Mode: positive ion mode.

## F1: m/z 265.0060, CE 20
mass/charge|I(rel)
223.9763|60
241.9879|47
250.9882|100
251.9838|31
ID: Likely inorganic or metal-containing ion. RT 13 s.

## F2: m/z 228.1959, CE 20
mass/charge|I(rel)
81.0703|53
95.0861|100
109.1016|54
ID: Ion formula C13H26NO2+; adduct and structure open. RT 14 s.
Peak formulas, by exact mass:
81.0703 = C6H9+
95.0861 = C7H11+
109.1016 = C8H13+

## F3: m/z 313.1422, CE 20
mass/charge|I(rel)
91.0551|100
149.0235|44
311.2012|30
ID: Likely Benzyl butyl phthalate, CCCCOC(=O)c1ccccc1C(=O)OCc1ccccc1 or a close isomer (C19H20O4, [M+H]+). Likely class: Benzene and substituted derivatives. A better scan would help confirm this. RT 46 s.
Chance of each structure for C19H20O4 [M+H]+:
Benzyl butyl phthalate, CCCCOC(=O)c1ccccc1C(=O)OCc1ccccc1 0.80
none of these 0.20
Peak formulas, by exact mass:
91.0551 = C7H7+
149.0235 = C8H5O3+

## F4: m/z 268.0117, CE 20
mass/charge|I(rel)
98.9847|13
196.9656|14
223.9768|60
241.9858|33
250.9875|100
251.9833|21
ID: Likely inorganic or metal-containing ion. RT 64 s.

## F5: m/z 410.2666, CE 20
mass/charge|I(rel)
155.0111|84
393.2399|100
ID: Tentative composition C19H41NO6P+. RT 88 s.
Chance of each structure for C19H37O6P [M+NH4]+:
CPA(16:0/0:0), CCCCCCCCCCCCCCCC(=O)OCC1COP(=O)(O)O1 0.37
none of these 0.63
Peak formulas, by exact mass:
155.0111 = C3H8O5P+
393.2399 = C19H38O6P+ (loss of NH3)

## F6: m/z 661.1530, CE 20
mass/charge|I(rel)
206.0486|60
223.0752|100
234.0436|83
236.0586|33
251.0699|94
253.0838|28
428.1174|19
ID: Tentative formulas, best first: C27H34O17P+ (100% of fragment height). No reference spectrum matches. RT 98 s.

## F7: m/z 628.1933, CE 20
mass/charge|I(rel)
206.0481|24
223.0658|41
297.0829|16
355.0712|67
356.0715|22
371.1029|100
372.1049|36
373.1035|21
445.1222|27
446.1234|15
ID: Likely siloxane background ion. A better scan would help confirm this. RT 107 s.

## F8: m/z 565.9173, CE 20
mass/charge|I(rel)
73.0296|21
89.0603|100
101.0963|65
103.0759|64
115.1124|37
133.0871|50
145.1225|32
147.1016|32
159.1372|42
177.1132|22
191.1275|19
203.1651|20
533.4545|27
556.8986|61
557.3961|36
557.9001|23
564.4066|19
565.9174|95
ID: By mass alone: 89.0603 C4H9O2+, 73.0296 C3H5O2+. No confident formula. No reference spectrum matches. The spectrum may be mixed. RT 109 s.

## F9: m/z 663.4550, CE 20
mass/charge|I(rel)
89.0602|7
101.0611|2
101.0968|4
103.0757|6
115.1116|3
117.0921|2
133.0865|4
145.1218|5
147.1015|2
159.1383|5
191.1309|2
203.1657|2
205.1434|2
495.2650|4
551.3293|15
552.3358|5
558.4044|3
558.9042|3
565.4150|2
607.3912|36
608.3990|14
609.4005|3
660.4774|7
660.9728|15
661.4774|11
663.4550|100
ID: Likely formula C42H63O4P ([M+H]+, ion C42H64O4P+). RT 109 s.
Chance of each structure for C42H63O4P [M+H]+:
Tris(2,4-di-tert-butylphenyl)phosphate, CC(C)(C)c1ccc(OP(=O)(Oc2ccc(C(C)(C)C)cc2C(C)(C)C)Oc2ccc(C(C)(C)C)cc2C(C)(C)C)c(C(C)(C)C)c1 0.26
none of these 0.74
Peak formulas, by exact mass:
101.0968 = C6H13O+
115.1116 = C7H15O+
495.2650 = C30H40O4P+
551.3293 = C34H48O4P+
552.3358 = C34H49O4P+•
607.3912 = C38H56O4P+ (loss of C4H8)
608.3990 = C38H57O4P+•
663.4550 = precursor

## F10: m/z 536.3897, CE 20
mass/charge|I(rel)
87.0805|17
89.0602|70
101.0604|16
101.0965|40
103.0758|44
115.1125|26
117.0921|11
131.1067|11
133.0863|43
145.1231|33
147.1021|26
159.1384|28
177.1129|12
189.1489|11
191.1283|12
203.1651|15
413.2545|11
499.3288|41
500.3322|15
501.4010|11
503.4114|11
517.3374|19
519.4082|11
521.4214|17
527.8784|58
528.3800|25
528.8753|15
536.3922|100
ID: Likely multiply charged ion. Another ion of the same compound would help confirm this. RT 112 s.

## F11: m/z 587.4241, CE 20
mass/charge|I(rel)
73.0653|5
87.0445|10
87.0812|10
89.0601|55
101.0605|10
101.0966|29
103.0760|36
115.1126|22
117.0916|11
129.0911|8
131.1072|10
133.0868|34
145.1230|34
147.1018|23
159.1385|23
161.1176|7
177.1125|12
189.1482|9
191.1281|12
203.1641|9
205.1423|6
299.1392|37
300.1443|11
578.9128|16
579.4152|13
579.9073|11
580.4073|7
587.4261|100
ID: Likely multiply charged ion. Another ion of the same compound would help confirm this. RT 113 s.

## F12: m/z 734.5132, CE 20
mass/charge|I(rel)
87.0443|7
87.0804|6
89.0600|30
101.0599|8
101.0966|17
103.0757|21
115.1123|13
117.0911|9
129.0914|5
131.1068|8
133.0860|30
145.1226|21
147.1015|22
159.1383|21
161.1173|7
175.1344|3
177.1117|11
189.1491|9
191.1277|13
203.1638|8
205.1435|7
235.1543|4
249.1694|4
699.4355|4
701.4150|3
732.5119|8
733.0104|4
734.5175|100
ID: Likely multiply charged ion. Another ion of the same compound would help confirm this. The spectrum may be mixed. RT 119 s.

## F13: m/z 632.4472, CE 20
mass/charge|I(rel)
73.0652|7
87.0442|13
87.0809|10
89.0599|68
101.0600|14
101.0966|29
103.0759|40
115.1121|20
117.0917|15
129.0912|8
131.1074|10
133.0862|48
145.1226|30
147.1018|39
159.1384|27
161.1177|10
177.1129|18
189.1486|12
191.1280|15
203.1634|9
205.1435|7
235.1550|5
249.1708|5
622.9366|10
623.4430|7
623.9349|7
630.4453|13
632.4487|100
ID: Likely multiply charged ion. Another ion of the same compound would help confirm this. The spectrum may be mixed. RT 119 s.

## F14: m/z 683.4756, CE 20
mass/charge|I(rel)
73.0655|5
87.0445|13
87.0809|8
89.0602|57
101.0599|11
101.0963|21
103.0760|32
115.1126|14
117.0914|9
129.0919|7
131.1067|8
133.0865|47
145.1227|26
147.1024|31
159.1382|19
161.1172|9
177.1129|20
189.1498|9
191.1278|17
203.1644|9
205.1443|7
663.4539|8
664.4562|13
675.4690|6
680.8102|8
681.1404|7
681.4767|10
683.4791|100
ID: Likely multiply charged ion. Another ion of the same compound would help confirm this. The spectrum may be mixed. RT 120 s.

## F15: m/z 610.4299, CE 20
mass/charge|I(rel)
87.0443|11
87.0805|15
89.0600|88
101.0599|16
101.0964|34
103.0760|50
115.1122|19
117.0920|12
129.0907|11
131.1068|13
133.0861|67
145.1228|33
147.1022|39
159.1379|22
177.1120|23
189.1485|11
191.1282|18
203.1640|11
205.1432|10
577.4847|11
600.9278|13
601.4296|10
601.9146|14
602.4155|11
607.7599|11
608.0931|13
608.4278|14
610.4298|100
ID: Likely multiply charged ion. Another ion of the same compound would help confirm this. The spectrum may be mixed. RT 121 s.

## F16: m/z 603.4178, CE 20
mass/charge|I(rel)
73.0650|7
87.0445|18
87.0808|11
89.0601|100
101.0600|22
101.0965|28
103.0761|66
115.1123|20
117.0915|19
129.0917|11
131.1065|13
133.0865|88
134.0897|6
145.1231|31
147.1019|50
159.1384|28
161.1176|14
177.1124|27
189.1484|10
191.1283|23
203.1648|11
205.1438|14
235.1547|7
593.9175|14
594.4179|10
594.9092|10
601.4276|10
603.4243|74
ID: Likely multiply charged ion. Another ion of the same compound would help confirm this. The spectrum may be mixed. RT 122 s.

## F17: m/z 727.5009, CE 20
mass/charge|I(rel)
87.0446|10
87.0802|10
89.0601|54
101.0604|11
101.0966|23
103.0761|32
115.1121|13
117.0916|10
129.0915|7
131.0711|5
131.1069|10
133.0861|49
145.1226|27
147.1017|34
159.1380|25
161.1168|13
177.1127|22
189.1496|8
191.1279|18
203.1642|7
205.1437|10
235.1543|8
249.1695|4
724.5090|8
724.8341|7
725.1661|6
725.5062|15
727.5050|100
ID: Likely multiply charged ion. Another ion of the same compound would help confirm this. The spectrum may be mixed. RT 122 s.

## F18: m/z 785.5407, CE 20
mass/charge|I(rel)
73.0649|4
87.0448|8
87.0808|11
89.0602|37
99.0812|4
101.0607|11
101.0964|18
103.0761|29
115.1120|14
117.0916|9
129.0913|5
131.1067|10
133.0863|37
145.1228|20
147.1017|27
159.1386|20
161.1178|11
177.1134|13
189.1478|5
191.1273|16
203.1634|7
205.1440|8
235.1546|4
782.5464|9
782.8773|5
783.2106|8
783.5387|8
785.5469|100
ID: Likely multiply charged ion. Another ion of the same compound would help confirm this. The spectrum may be mixed. RT 122 s.

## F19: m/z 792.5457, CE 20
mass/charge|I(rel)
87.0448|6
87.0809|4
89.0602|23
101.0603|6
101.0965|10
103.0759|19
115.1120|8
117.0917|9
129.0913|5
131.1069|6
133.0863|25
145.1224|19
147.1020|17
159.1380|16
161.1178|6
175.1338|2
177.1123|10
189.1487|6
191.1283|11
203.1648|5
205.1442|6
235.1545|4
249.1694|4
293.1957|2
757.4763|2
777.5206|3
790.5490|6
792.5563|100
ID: Likely multiply charged ion. Another ion of the same compound would help confirm this. The spectrum may be mixed. RT 123 s.

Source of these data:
Organism: Homo sapiens
Instrument: Bruker Impact II QqTOF
Study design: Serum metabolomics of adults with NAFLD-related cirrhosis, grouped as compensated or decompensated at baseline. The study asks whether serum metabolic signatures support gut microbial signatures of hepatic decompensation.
Clinical group: decompensated NAFLD-related cirrhosis
Method: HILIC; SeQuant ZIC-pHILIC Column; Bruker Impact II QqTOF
Material: serum
Sample: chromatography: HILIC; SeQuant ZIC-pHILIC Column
Dataset: Cirrhosis-related metabolomics study
